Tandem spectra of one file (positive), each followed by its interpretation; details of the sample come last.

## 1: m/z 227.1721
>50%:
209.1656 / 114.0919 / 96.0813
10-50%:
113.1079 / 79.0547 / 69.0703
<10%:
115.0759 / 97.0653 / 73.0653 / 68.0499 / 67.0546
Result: The ion at 114.0919 would be the monomer if this is a proton-bound dimer. No formula scored well. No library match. Observed at 92 s. CE 35.

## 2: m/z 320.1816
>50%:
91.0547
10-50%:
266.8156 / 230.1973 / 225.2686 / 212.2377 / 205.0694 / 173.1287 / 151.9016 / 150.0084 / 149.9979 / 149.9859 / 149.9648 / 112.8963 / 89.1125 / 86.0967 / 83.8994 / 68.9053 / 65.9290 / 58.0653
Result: Tentative formulas, best first: C13H26N3O6+ (38% of fragment height). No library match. Observed at 190 s. CE 35.

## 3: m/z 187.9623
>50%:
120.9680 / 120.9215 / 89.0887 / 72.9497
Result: Reads as inorganic or metal-containing ion. Confidence 0.65. Observed at 195 s. CE 35.

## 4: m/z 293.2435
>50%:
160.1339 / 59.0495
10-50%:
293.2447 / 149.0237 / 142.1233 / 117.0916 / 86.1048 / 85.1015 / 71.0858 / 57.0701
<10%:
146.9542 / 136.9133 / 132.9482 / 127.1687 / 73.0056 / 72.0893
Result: [M+H]+ of C14H32N2O4; best candidate, uncertain: Edetol, CC(O)CN(CCN(CC(C)O)CC(C)O)CC(C)O. Confidence 0.68. Observed at 198 s. CE 35.
Annotated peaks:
293.2447 C14H33N2O4+ (precursor)
160.1339 C8H18NO2+
142.1233 C8H16NO+
117.0916 C6H13O2+
85.1015 C6H13+
71.0858 C5H11+
59.0495 C3H7O+
57.0701 C4H9+
Candidates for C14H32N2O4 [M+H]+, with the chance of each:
Edetol, CC(O)CN(CCN(CC(C)O)CC(C)O)CC(C)O: 68%
CCC(O)N(CCN(C(O)CC)C(O)CC)C(O)CC: 6%
CC(O)CN(CC(C)O)C(C)N(CC(C)O)CC(C)O: 4%
none of these: 22%

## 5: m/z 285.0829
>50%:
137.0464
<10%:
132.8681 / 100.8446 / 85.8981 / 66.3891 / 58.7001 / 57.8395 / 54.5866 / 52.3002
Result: The ion is C10H13N4O6+. Confidence 0.95. Observed at 226 s. CE 35.
Annotated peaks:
137.0464 C5H5N4O+

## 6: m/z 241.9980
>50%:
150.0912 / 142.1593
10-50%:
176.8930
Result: Tentative composition C10H6NNaO3P+. Observed at 279 s. CE 35.

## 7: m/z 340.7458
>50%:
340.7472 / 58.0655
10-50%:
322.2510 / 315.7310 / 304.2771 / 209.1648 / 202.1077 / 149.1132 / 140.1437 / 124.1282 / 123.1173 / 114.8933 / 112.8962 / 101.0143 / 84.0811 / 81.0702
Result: No formula scored well. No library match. Observed at 304 s. CE 35.

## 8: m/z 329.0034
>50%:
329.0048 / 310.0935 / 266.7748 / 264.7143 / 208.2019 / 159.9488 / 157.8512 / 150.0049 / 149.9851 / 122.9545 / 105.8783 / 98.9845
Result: Reads as inorganic or metal-containing ion. Confidence 0.65. Observed at 381 s. CE 35.

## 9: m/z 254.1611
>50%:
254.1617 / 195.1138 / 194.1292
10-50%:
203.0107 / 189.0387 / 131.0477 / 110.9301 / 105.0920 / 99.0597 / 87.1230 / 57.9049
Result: [M+H]+ of C11H19N5O2; a weak lead is Verpacamide A, NC(N)=NCCCC1NC(=O)C2CCCN2C1=O or something close to it. This scan alone may not settle the call. Confidence 0.62. Observed at 405 s. CE 35.
Annotated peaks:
254.1617 C11H20N5O2+ (precursor)
195.1138 C10H15N2O2+
194.1292 C10H16N3O+
131.0477 C7H5N3+•
105.0920 C5H13O2+
Candidates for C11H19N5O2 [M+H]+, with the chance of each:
Verpacamide A, NC(N)=NCCCC1NC(=O)C2CCCN2C1=O: 62%
none of these: 38%

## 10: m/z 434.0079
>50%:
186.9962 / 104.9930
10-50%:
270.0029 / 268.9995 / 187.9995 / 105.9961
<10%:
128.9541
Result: No formula scored well. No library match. Observed at 444 s. CE 35.

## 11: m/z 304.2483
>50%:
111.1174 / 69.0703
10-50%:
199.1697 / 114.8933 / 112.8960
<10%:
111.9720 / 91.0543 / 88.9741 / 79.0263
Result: [M+NH4]+ of C16H30O4, probably 2,2,4-Trimethyl-1,3-pentadienol diisobutyrate, CC(C)C(=O)OCC(C)(C)C(OC(=O)C(C)C)C(C)C. Confidence 0.89. Observed at 644 s. CE 35.
Annotated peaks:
199.1697 C12H23O2+
111.1174 C8H15+
91.0543 C7H7+
69.0703 C5H9+
Candidates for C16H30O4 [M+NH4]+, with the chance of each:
2,2,4-Trimethyl-1,3-pentadienol diisobutyrate, CC(C)C(=O)OCC(C)(C)C(OC(=O)C(C)C)C(C)C: 89%
none of these: 11%

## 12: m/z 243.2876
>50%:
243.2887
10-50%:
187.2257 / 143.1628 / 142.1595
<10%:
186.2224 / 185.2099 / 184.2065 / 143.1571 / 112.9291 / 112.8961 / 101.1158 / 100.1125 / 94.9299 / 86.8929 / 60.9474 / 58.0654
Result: The ion is C16H36N+. The selected precursor is its M+1 isotope peak. Observed at 1215 s. CE 35.

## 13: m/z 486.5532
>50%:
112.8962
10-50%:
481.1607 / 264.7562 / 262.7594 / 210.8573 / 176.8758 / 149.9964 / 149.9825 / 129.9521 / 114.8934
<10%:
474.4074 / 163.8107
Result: Reads as inorganic or metal-containing ion. Confidence 0.80. Observed at 1246 s. CE 35.

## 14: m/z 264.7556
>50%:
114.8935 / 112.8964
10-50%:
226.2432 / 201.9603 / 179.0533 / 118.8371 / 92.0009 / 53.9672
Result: Reads as inorganic or metal-containing ion. Confidence 0.65. Observed at 1259 s. CE 35.

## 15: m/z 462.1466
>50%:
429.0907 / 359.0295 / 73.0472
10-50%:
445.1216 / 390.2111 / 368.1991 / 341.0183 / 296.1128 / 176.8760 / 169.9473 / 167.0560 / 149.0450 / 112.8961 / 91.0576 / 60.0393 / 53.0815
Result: Reads as siloxane background ion. Confidence 0.95. Observed at 1295 s. CE 35.

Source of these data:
Organism or sample type: Vibrio cholerae
Instrument: Thermo Fusion Orbitrap
Study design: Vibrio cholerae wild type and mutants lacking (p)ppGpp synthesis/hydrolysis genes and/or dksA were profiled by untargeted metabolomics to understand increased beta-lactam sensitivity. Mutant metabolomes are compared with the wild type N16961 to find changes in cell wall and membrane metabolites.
Material: bacterial cells
Method: hilic pos
Strain: N16961 background
Sample: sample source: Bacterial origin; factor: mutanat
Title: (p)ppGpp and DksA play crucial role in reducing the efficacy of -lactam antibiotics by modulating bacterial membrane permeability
